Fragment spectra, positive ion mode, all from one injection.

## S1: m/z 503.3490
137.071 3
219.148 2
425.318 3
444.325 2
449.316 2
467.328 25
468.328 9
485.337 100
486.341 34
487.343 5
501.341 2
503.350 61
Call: Precursor loses H2O to 485.337, 2 H2O to 467.328. Retention time: 301 s.

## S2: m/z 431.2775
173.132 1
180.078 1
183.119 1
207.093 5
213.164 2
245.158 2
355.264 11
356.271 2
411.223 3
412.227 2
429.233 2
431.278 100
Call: The ion is C24H40NaO5+. This scan alone may not settle the call. Retention time: 312 s.

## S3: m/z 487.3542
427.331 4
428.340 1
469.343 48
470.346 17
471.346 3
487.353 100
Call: C29H47N2O4+; most likely C29H46N2O4 as [M+H]+. No structure assigned. Estimated probability 0.75. Retention time: 347 s.
Peak formulas, by exact mass: 487.353 = C29H47N2O4+ (precursor); 469.343 = C29H45N2O3+ (H2O lost)

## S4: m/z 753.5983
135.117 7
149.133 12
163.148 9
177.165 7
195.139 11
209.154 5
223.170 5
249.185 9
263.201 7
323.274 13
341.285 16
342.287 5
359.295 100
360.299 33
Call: Fragments with one fitting formula: 163.148 C12H19+, 149.133 C11H17+, 135.117 C10H15+. Retention time: 413 s.

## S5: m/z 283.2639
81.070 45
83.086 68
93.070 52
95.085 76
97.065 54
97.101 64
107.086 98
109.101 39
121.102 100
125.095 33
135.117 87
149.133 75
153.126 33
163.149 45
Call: C18H35O2+; most likely C18H34O2 as [M+H]+. No structure assigned. Class: Fatty Acyls. Estimated probability 0.86. Retention time: 428 s.
Peak formulas, by exact mass: 149.133 = C11H17+; 135.117 = C10H15+; 125.095 = C8H13O+; 121.102 = C9H13+; 109.101 = C8H13+; 107.086 = C8H11+; 97.101 = C7H13+; 97.065 = C6H9O+; 95.085 = C7H11+; 93.070 = C7H9+; 83.086 = C6H11+; 81.070 = C6H9+

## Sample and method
Sample origin: Homo sapiens
Acquired on: impact
Run details: clinical group: ulcerative colitis; treatment: surgery (ileocolonic resection or colectomy); material: feces
Title: SEED Grants - IBD Fecal
Keywords: GNPS, IBD, Fecal, Metabolomics
